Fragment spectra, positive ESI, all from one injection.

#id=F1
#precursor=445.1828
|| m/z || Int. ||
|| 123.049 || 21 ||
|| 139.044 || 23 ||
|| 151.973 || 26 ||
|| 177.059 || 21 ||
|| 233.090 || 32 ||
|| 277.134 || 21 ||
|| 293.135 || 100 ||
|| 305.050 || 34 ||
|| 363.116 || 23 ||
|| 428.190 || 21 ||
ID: [M+Na]+ of C22H30O8; best candidate, uncertain: 5,5'-Dimethoxysecoisolariciresinol, COc1cc(CC(CO)C(CO)Cc2cc(OC)c(O)c(OC)c2)cc(OC)c1O. This ion alone may not settle the call. tR 169 s.
Peaks: 293.135 C14H22NaO5+

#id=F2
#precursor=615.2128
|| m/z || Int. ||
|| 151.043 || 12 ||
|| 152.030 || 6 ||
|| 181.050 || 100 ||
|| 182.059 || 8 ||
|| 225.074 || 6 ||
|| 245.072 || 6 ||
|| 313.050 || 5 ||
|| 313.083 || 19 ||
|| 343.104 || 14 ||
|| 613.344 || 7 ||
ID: Ion formula probably C31H35O13+. This scan alone may not settle the call. tR 175 s.
Peaks: 343.104 C15H19O9+ | 313.083 C21H13O3+ | 225.074 C11H13O5+ | 181.050 C9H9O4+

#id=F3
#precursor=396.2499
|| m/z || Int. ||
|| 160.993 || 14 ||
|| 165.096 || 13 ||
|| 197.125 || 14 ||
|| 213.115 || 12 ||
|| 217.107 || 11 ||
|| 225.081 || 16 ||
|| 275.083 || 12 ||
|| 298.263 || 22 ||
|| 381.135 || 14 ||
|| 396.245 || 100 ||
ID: Formula: undetermined. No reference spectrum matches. tR 205 s.

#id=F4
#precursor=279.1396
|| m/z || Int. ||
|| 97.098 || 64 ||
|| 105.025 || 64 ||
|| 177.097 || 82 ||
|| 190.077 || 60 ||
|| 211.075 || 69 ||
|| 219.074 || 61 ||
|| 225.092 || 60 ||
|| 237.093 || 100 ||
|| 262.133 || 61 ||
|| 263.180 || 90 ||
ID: Precursor loses C3H6 to 237.093. Formula: undetermined. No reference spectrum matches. tR 231 s.

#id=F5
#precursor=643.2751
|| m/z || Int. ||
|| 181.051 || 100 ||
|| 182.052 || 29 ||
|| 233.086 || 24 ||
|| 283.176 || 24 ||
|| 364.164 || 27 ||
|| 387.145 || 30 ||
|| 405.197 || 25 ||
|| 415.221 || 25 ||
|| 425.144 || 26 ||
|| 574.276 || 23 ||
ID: Likely formula C34H42O12 ([M+H]+, ion C34H43O12+). This scan alone may not settle the call. tR 247 s.
Ranked candidates for C34H42O12 [M+H]+: 11% COc1cc(C(=O)OCC2OC(OC(CCCCc3ccc(O)cc3)CCc3ccc(O)cc3)C(O)C(O)C2O)cc(OC)c1O (in silico) | 89% other
Peaks: 425.144 C20H25O10+ | 405.197 C15H33O12+ | 387.145 C21H23O7+ | 283.176 C12H27O7+ | 181.051 C9H9O4+

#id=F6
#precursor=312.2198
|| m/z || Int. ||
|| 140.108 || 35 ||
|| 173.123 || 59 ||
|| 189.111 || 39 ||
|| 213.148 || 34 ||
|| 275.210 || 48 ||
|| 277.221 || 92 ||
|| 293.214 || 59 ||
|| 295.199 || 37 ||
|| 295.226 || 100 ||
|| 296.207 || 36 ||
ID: Formula: undetermined. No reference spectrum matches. tR 252 s.

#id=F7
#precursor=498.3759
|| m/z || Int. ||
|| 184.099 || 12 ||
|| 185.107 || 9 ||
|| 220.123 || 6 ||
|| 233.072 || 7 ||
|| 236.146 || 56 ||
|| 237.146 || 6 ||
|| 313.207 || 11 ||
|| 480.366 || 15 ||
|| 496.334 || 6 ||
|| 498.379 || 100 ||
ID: Ion formula probably C28H52NO6+. tR 360 s.
Peaks: 498.379 precursor | 480.366 C28H50NO5+ (loss of H2O) | 236.146 C17H18N+ | 184.099 C9H14NO3+

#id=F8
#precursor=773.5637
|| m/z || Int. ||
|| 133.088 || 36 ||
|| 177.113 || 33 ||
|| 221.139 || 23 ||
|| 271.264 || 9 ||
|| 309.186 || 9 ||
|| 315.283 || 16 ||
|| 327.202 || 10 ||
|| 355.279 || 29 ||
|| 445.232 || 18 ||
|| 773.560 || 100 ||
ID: Formula: undetermined. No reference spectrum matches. tR 406 s.

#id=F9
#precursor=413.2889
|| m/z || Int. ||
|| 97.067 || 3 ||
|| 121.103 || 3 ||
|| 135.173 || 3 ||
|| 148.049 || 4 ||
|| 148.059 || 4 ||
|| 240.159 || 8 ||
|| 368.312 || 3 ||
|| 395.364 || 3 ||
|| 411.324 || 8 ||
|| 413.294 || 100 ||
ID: Fragments with one fitting formula: 121.103 C9H13+. Formula: undetermined. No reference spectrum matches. tR 413 s.

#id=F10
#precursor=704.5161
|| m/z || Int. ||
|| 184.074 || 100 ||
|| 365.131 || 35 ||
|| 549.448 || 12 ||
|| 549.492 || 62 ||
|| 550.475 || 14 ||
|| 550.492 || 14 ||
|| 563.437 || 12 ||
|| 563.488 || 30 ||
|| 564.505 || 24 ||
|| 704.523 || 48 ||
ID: Ion formula probably C38H75NO8P+. Class: Glycerophospholipids. tR 452 s.
Peaks: 704.523 precursor | 550.492 C31H69NO4P+ | 549.492 C35H65O4+ | 549.448 C34H61O5+ | 184.074 C5H15NO4P+

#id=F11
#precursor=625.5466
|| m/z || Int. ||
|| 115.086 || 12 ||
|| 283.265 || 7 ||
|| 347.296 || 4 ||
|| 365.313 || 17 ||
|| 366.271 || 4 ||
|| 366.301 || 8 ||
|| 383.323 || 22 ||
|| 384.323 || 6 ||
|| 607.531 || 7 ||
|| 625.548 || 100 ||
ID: Ion formula probably C37H73N2O5+. tR 455 s.
Ranked candidates for C37H72N2O5 [M+H]+: 20% Ornithine-containing lipid, CC(C)CCCCCCCCCCCC(=O)OC(CCCCCCCCCCCC(C)C)CC(=O)NC(CCCN)C(=O)O | 3% NAOrn 15:0/17:0, CCCCCCCCCCCCCCC(=O)OC(CCCCCCCC)CCCCCCCC(=O)NC(CCCN)C(=O)O | 77% other
Peaks: 625.548 precursor | 383.323 C22H43N2O3+ | 366.301 C22H40NO3+ | 365.313 C22H41N2O2+ | 283.265 C18H35O2+ | 115.086 C5H11N2O+

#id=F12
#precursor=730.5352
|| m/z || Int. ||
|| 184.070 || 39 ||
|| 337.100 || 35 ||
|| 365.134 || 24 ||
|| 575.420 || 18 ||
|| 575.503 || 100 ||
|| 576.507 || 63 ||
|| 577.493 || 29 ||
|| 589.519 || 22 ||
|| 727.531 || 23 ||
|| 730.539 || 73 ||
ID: Ion formula probably C40H77NO8P+. tR 468 s.
Peaks: 730.539 precursor | 589.519 C38H69O4+ | 577.493 C33H70O5P+ | 576.507 C33H71NO4P+ | 575.503 C37H67O4+

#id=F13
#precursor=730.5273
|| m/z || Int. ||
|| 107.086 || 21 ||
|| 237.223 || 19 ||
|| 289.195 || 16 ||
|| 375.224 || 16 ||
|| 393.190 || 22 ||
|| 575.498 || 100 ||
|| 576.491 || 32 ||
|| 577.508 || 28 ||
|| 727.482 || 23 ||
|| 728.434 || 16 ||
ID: Ion formula probably C40H77NO8P+. This scan alone may not settle the call. tR 469 s.
Peaks: 237.223 C16H29O+ | 107.086 C8H11+

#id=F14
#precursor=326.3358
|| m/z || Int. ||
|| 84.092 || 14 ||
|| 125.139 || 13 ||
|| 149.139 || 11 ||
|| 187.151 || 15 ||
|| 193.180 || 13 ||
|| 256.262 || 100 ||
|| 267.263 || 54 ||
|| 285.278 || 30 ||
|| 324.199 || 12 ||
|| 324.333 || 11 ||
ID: Precursor loses C3H9N to 267.263. Formula: undetermined. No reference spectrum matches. tR 493 s.

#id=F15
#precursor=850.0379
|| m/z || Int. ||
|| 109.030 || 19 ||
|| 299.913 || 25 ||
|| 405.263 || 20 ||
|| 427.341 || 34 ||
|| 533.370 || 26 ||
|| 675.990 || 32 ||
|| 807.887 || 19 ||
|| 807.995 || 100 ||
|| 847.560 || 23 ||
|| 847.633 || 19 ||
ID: Precursor loses C3H6 to 807.995. Formula: undetermined. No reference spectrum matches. tR 495 s.

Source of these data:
Species: Homo sapiens
MS platform: maXis
Material: skin swab
Method: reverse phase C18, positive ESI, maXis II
Clinical group: deceased
Extract: 80% methanol
Treatment: decomposition of donor body outdoors
Dataset: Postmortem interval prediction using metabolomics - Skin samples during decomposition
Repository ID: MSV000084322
